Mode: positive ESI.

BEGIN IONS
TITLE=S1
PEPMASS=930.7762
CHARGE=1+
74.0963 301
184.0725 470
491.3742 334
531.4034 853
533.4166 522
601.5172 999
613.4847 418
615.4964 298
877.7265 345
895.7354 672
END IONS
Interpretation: Mass differences fit H2O + NH3 to 895.7354. By mass alone: 74.0963 C4H12N+. No formula scored well. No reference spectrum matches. Elutes at 39.5 min.

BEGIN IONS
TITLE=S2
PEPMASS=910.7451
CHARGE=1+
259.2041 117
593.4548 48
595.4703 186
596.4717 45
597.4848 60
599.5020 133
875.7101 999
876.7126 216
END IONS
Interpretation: Ion formula probably C57H100NO7+. Elutes at 38.8 min.
Peak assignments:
875.7101 C57H95O6+ (loss of H2O + NH3)
599.5020 C39H67O4+
597.4848 C39H65O4+
595.4703 C39H63O4+
593.4548 C39H61O4+
259.2041 C18H27O+

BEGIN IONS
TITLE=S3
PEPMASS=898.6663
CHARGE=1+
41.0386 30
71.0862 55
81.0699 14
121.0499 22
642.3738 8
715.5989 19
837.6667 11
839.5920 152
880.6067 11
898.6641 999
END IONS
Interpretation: Likely formula C52H94NO7P ([M+Na]+, ion C52H94NNaO7P+). This scan alone may not settle the call. Confidence 0.90. Elutes at 37.0 min.
Peak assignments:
898.6641 precursor
839.5920 C49H85NaO7P+ (loss of C3H9N)
121.0499 C4H9O4+
81.0699 C6H9+
71.0862 C5H11+
41.0386 C3H5+

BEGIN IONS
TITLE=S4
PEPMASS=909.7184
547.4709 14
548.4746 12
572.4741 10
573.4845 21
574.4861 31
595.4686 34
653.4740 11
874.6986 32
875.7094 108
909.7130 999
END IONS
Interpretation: Ion formula probably C55H98NaO8+. Elutes at 38.4 min.

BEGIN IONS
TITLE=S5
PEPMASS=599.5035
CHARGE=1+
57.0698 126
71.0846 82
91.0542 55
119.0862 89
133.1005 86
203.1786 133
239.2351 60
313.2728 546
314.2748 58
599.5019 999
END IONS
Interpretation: Ion formula probably C39H67O4+. Confidence 0.67. Elutes at 38.2 min.
Peak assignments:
599.5019 precursor
313.2728 C19H37O3+
239.2351 C16H31O+
203.1786 C15H23+
133.1005 C10H13+
119.0862 C9H11+
91.0542 C7H7+
71.0846 C5H11+
57.0698 C4H9+

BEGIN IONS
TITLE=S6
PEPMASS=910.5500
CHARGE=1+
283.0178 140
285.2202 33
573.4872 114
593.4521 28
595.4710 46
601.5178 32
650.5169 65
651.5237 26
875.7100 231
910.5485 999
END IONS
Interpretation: No formula scored well. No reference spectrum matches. Elutes at 39.7 min.

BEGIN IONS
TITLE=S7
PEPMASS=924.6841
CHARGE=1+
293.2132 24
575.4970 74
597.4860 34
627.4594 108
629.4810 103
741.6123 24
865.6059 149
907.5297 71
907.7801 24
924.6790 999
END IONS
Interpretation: Mass differences fit C3H9N to 865.6059. No formula scored well. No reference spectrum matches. Elutes at 37.4 min.

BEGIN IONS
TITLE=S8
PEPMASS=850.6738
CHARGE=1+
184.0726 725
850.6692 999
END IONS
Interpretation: Likely formula C50H92NO7P ([M+H]+, ion C50H93NO7P+). Confidence 0.79. Elutes at 36.8 min.
Peak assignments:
850.6692 precursor
184.0726 C5H15NO4P+

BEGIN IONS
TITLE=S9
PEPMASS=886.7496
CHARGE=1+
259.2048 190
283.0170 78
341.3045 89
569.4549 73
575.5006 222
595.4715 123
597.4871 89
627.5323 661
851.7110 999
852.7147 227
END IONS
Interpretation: Ion formula probably C55H100NO7+. Elutes at 39.8 min.
Peak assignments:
851.7110 C55H95O6+ (loss of H2O + NH3)
627.5323 C41H71O4+
597.4871 C39H65O4+
575.5006 C37H67O4+
569.4549 C37H61O4+
341.3045 C21H41O3+
259.2048 C18H27O+

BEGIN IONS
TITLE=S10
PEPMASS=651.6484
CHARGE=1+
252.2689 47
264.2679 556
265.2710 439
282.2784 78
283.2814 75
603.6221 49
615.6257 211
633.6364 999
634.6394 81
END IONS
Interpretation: Mass differences fit H2O to 633.6364, 2 H2O to 615.6257. No formula scored well. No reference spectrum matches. Elutes at 37.4 min.

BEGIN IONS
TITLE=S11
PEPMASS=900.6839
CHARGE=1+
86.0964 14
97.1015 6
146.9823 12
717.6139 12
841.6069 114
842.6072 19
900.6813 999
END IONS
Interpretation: Likely the lipid PC O-44:5 (C52H96NO7P, [M+Na]+). Another ion of the same compound would help confirm this. Confidence 0.77. Elutes at 37.4 min.
Peak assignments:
900.6813 precursor
841.6069 C49H87NaO7P+ (loss of C3H9N)
146.9823 C2H5NaO4P+
97.1015 C7H13+
86.0964 C5H12N+

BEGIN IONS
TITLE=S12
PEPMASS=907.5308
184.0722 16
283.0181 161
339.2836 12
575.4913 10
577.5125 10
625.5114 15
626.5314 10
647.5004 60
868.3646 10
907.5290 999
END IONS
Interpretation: Ion formula probably C47H81NaO13P+. Confidence 0.67. Elutes at 38.9 min.
Peak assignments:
907.5290 precursor
283.0181 C6H13NaO9P+
184.0722 C9H12O4+•

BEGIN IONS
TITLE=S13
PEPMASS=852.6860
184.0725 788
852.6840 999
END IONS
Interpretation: Likely formula C50H94NO7P ([M+H]+, ion C50H95NO7P+). Confidence 0.82. Elutes at 37.3 min.
Peak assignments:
852.6840 precursor
184.0725 C5H15NO4P+

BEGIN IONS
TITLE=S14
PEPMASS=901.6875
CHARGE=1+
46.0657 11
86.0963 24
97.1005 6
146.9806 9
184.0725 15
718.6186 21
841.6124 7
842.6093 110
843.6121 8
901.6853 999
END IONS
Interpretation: Mass differences fit C3H9N to 842.6093. By mass alone: 97.1005 C7H13+, 86.0963 C5H12N+, 46.0657 C2H8N+. No formula scored well. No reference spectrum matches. Elutes at 37.5 min.

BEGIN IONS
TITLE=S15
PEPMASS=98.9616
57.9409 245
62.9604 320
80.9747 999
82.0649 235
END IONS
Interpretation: Likely inorganic or metal-containing ion. Confidence 0.80. Elutes at 37.1 min.

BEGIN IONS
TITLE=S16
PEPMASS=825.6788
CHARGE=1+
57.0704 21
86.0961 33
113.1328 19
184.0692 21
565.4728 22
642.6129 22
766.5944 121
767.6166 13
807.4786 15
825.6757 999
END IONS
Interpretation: By mass alone: 113.1328 C8H17+, 86.0961 C5H12N+, 57.0704 C4H9+. No formula scored well. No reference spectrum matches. Elutes at 36.8 min.

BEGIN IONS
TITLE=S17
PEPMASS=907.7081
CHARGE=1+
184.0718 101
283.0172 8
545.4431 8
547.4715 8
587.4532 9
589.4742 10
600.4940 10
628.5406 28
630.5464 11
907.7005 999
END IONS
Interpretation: No formula scored well. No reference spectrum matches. Elutes at 39.7 min.

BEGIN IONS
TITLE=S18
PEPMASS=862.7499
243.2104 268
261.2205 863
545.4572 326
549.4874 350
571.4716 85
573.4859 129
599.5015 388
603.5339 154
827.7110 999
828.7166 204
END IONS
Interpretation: Likely formula C53H96O7 ([M+NH4]+, ion C53H100NO7+). Confidence 0.93. Elutes at 39.8 min.
Peak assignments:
827.7110 C53H95O6+ (loss of H2O + NH3)
603.5339 C39H71O4+
573.4859 C37H65O4+
549.4874 C35H65O4+
545.4572 C35H61O4+
261.2205 C18H29O+
243.2104 C18H27+

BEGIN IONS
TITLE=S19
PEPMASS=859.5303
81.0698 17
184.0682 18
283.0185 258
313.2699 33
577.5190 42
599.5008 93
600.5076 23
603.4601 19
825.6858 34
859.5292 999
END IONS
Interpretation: Likely the lipid PI 34:1 (C43H81O13P, [M+Na]+). Confidence 0.77. Elutes at 39.6 min.
Peak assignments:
859.5292 precursor
283.0185 C6H13NaO9P+
81.0698 C6H9+

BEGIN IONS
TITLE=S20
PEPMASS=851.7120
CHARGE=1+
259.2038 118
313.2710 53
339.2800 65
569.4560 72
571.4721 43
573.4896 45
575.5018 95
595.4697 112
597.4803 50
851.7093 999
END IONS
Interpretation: Likely formula C55H94O6 ([M+H]+, ion C55H95O6+). Confidence 0.76. Elutes at 39.6 min.
Peak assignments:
851.7093 precursor
595.4697 C39H63O4+
575.5018 C37H67O4+
573.4896 C37H65O4+
571.4721 C37H63O4+
569.4560 C37H61O4+
259.2038 C18H27O+

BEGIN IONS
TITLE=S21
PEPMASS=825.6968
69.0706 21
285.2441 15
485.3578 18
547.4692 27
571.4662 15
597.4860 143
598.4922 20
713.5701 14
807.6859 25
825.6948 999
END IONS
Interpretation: Likely formula C53H92O6 ([M+H]+, ion C53H93O6+). Class: Glycerolipids. Confidence 0.76. Elutes at 38.4 min.
Peak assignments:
825.6948 precursor
807.6859 C53H91O5+ (loss of H2O)
713.5701 C45H77O6+
597.4860 C39H65O4+
547.4692 C35H63O4+
69.0706 C5H9+

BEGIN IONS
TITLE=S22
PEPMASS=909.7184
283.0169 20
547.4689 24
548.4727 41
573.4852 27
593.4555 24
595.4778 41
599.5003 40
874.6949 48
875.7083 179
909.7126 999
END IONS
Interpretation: Ion formula probably C55H98NaO8+. Another ion of the same compound would help confirm this. Elutes at 39.0 min.

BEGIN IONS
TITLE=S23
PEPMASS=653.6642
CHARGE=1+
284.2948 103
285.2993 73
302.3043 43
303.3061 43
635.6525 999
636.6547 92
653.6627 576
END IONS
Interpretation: Likely the lipid Cer 42:0;O2 (C42H85NO3, [M+H]+). The selected precursor is its M+1 isotope peak. Confidence 0.71. Elutes at 38.3 min.

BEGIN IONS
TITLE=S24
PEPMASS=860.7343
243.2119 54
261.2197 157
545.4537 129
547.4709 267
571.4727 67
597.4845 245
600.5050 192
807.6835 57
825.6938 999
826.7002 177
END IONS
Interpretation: Ion formula probably C53H98NO7+. Elutes at 38.4 min.
Peak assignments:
826.7002 C53H94O6+•
825.6938 C53H93O6+ (loss of H2O + NH3)
807.6835 C53H91O5+ (loss of 2 H2O + NH3)
571.4727 C37H63O4+
547.4709 C35H63O4+
545.4537 C35H61O4+
261.2197 C18H29O+

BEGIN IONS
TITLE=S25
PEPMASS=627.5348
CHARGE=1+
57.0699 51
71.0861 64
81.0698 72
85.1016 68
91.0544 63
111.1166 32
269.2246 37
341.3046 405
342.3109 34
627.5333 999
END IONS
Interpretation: Likely formula C41H72O5 ([M+H-H2O]+, ion C41H71O4+). Confidence 0.76. Elutes at 39.5 min.
Peak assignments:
627.5333 precursor
341.3046 C21H41O3+
269.2246 C20H29+
111.1166 C8H15+
91.0544 C7H7+
85.1016 C6H13+
81.0698 C6H9+
71.0861 C5H11+
57.0699 C4H9+

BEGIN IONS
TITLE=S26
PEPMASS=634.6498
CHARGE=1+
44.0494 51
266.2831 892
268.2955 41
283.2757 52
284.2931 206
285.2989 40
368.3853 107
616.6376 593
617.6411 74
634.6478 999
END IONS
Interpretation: Mass differences fit H2O to 616.6376. Formula candidates: C42H84NO2+ (50% of fragment height). Assuming C42H84NO2+: fragments: 616.6376 C42H82NO+, 284.2931 C18H38NO+, 266.2831 C18H36N+, 44.0494 C2H6N+. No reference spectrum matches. Elutes at 38.7 min.

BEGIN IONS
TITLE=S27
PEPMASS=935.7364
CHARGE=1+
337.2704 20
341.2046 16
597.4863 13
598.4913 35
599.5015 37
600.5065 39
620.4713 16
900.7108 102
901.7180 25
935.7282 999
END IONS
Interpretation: Ion formula probably C57H100NaO8+. Elutes at 38.9 min.
Peak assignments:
935.7282 precursor
337.2704 C19H38NaO3+

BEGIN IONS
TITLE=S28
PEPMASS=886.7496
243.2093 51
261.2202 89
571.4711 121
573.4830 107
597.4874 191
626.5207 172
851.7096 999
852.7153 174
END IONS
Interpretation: Ion formula probably C55H100NO7+. Elutes at 38.7 min.
Peak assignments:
851.7096 C55H95O6+ (loss of H2O + NH3)
597.4874 C39H65O4+
573.4830 C37H65O4+
571.4711 C37H63O4+
261.2202 C18H29O+
243.2093 C18H27+

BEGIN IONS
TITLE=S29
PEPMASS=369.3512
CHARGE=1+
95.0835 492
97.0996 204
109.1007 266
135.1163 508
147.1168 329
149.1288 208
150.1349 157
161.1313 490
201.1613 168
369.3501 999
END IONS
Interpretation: Ion formula C27H45+; adduct and structure open. Elutes at 37.0 min.

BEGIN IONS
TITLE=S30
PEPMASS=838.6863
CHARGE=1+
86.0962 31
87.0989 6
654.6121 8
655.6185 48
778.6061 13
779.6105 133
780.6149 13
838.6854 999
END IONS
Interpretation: Mass differences fit C3H9N to 779.6105. By mass alone: 86.0962 C5H12N+. No formula scored well. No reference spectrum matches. Elutes at 36.8 min.

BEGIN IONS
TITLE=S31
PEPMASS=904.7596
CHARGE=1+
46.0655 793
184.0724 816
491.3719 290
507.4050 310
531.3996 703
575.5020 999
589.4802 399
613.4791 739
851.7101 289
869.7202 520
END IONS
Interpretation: Mass differences fit H2O + NH3 to 869.7202. By mass alone: 46.0655 C2H8N+. No formula scored well. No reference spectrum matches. Elutes at 38.8 min.

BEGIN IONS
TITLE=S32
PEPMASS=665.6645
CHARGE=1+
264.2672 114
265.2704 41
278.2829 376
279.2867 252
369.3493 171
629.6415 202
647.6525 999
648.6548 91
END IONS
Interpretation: Mass differences fit H2O to 647.6525, 2 H2O to 629.6415. Formula candidates: C41H85N4O2+ (62% of fragment height). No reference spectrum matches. Elutes at 38.3 min.

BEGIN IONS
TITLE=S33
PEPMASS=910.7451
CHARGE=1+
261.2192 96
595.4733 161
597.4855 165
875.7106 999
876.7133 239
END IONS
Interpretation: Ion formula probably C57H100NO7+. Elutes at 38.1 min.
Peak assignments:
875.7106 C57H95O6+ (loss of H2O + NH3)
597.4855 C39H65O4+
595.4733 C39H63O4+
261.2192 C18H29O+

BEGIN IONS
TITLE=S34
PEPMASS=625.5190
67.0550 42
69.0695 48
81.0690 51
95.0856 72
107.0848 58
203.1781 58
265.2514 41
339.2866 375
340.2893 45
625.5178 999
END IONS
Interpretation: Likely formula C41H70O5 ([M+H-H2O]+, ion C41H69O4+). Confidence 0.89. Elutes at 38.9 min.
Peak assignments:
625.5178 precursor
339.2866 C21H39O3+
265.2514 C18H33O+
203.1781 C15H23+
107.0848 C8H11+
95.0856 C7H11+
81.0690 C6H9+
69.0695 C5H9+
67.0550 C5H7+

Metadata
Organism: Homo sapiens
Acquired on: 6545 Q-TOF LC/MS
Title: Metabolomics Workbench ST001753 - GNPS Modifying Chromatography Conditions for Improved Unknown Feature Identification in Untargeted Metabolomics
